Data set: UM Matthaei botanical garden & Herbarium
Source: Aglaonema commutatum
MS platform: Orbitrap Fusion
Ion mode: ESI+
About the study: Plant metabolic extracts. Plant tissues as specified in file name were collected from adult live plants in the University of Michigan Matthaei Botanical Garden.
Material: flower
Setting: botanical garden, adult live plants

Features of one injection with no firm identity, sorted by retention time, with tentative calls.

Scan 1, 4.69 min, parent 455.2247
293.1356(122) C14H22NaO5+; 367.1721(43) C17H28NaO7+ loss of C4H8O2; 385.1827(826) C17H30NaO8+ loss of C4H6O; 455.2253(1000) precursor
-> Ion C21H36NaO9+, likely [M+Na]+ of C21H36O9; structure open. This scan alone may not settle the call. (p = 0.90)

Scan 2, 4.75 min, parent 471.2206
218.9314(60); 262.2452(55); 271.0783(752) C10H16NaO7+; 291.1566(62) C15H24NaO4+; 296.8650(55); 309.1664(708) C15H26NaO5+; 337.9815(112); 338.0240(58); 383.1665(85) C17H28NaO8+ loss of C4H8O2; 401.1745(80); 412.6623(57); 421.7356(66); 471.2214(1000) precursor
-> Ion formula probably C21H36NaO10+. (p = 0.61)

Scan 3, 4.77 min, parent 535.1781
82.1003(44); 109.0290(56) C6H5O2+; 117.0813(50); 127.0389(86) C6H7O3+; 145.0492(46) C6H9O4+; 159.0280(45) C6H7O5+; 219.8844(46); 255.2262(54); 287.0545(1000) C15H11O6+; 297.0934(127) C12H18NaO7+; 465.1367(647) C20H26NaO11+ loss of C4H6O; 535.1772(449) precursor
-> Ion C24H32NaO12+, likely [M+Na]+ of C24H32O12; structure open. (p = 0.78)

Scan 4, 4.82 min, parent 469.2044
237.1100(31) C11H18NaO4+; 263.1617(115) C14H24NaO3+; 307.1512(230) C15H24NaO5+; 399.1620(653) C17H28NaO9+ loss of C4H6O; 469.2035(1000) precursor
-> Ion formula probably C21H34NaO10+. (p = 0.60)

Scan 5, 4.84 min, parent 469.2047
263.1613(1000) C14H24NaO3+; 307.1511(171) C15H24NaO5+; 399.1622(319) C17H28NaO9+ loss of C4H6O; 469.2037(491) precursor
-> Ion formula probably C21H34NaO10+. (p = 0.60)

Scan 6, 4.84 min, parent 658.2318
81.0341(48) C5H5O+; 137.0596(1000) C8H9O2+; 161.0603(107) C10H9O2+; 175.0753(125) C11H11O2+; 179.0702(46) C10H11O3+; 189.0917(45) C12H13O2+; 205.0858(232) C12H13O3+; 217.0864(61) C13H13O3+
-> Ion formula probably C33H40NO11S+. (p = 0.58)

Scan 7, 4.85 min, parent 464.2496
125.0597(154) C7H9O2+; 143.0703(97) C7H11O3+; 153.0909(179) C9H13O2+; 161.0806(56) C7H13O4+; 181.0857(1000) C10H13O3+; 199.0962(768) C10H15O4+; 217.1068(204) C10H17O5+; 223.1685(46) C14H23O2+; 267.1585(140) C15H23O4+
-> Ion C21H38NO10+, likely [M+NH4]+ of C21H34O10; structure open. This scan alone may not settle the call. (p = 0.91)

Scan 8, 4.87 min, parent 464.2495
125.0597(152) C7H9O2+; 143.0702(88) C7H11O3+; 153.0908(162) C9H13O2+; 161.0808(59) C7H13O4+; 181.0856(1000) C10H13O3+; 199.0962(788) C10H15O4+; 217.1066(245) C10H17O5+; 249.1486(42) C15H21O3+; 267.1587(180) C15H23O4+
-> Ion C21H38NO10+, likely [M+NH4]+ of C21H34O10; structure open. This scan alone may not settle the call. (p = 0.91)

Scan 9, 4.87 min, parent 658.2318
137.0596(1000) C8H9O2+; 161.0594(97) C10H9O2+; 175.0751(134) C11H11O2+; 193.0315(43) C10H9O2S+; 205.0856(215) C12H13O3+; 217.0857(55) C13H13O3+; 235.0961(63) C13H15O4+
-> Ion formula probably C33H40NO11S+. (p = 0.58)

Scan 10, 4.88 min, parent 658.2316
137.0596(1000) C8H9O2+; 151.0386(47) C8H7O3+; 161.0597(83) C10H9O2+; 175.0752(147) C11H11O2+; 179.0698(41) C10H11O3+; 189.0903(42) C12H13O2+; 205.0856(226) C12H13O3+; 217.0859(54) C13H13O3+; 235.0959(70) C13H15O4+; 487.1746(58) C29H27O7+
-> Ion formula probably C33H40NO11S+. (p = 0.58)

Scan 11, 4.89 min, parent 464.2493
95.0857(98) C7H11+; 107.0859(43) C8H11+; 109.1016(66) C8H13+; 125.0595(125) C7H9O2+; 137.0956(54) C9H13O+; 143.0701(112) C7H11O3+; 151.1111(83) C10H15O+; 153.0907(168) C9H13O2+; 155.1067(88) C9H15O2+; 161.0809(46) C7H13O4+; 161.0962(70) C11H13O+; 165.0908(280) C10H13O2+; 169.1222(113) C10H17O2+; 179.1068(44) C11H15O2+; 181.0857(1000) C10H13O3+; 183.1017(66) C10H15O3+; 197.1170(269) C11H17O3+; 199.0963(693) C10H15O4+; 201.1112(55) C10H17O4+; 215.1280(41) C11H19O4+; 217.1066(245) C10H17O5+; 231.1381(128) C15H19O2+; 249.1480(140) C15H21O3+; 267.1585(191) C15H23O4+
-> Ion C21H38NO10+, likely [M+NH4]+ of C21H34O10; structure open. This scan alone may not settle the call. (p = 0.90)

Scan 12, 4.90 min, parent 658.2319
74.0720(50); 122.1295(59); 136.0748(51) C8H10NO+; 137.0595(1000) C8H9O2+; 151.0392(56) C8H7O3+; 152.9250(61); 161.0602(83) C10H9O2+; 175.0753(134) C11H11O2+; 205.0690(75) C12H13OS+; 205.0850(272) C12H13O3+; 235.0957(89) C13H15O4+; 438.9004(67); 621.7197(69)
-> Ion formula probably C33H40NO11S+. (p = 0.58)

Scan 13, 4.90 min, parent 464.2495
107.0856(41) C8H11+; 109.1013(52) C8H13+; 125.0597(146) C7H9O2+; 143.0702(90) C7H11O3+; 151.1117(48) C10H15O+; 153.0909(175) C9H13O2+; 155.1064(67) C9H15O2+; 161.0808(61) C7H13O4+; 165.0910(142) C10H13O2+; 169.1222(64) C10H17O2+; 181.0857(1000) C10H13O3+; 197.1171(155) C11H17O3+; 199.0962(743) C10H15O4+; 217.1067(240) C10H17O5+; 223.1688(46) C14H23O2+; 231.1376(67) C15H19O2+; 249.1479(84) C15H21O3+; 267.1585(151) C15H23O4+
-> Ion C21H38NO10+, likely [M+NH4]+ of C21H34O10; structure open. This scan alone may not settle the call. (p = 0.90)

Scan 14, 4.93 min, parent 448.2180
137.0597(51) C8H9O2+; 153.0544(1000) C8H9O3+; 215.1067(197) C14H15O2+; 233.1165(162) C14H17O3+; 251.1273(804) C14H19O4+; 269.1378(89) C14H21O5+
-> Ion C20H34NO10+, likely [M+NH4]+ of C20H30O10; structure open. (p = 0.89)

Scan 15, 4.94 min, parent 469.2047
79.9302(29); 95.0859(38) C7H11+; 263.1618(424) C14H24NaO3+; 307.0862(37); 307.1517(162) C15H24NaO5+; 325.0950(103); 341.9374(33); 399.1623(496) C17H28NaO9+ loss of C4H6O; 451.1993(37); 469.2032(1000) precursor
-> Ion formula probably C21H34NaO10+. (p = 0.60)

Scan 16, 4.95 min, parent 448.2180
97.0299(44); 123.0443(70) C7H7O2+; 153.0542(1000) C8H9O3+; 202.0527(51); 215.1068(206) C14H15O2+; 233.1172(181) C14H17O3+; 251.1277(911) C14H19O4+; 269.1382(119) C14H21O5+
-> Ion C20H34NO10+, likely [M+NH4]+ of C20H30O10; structure open. (p = 0.89)
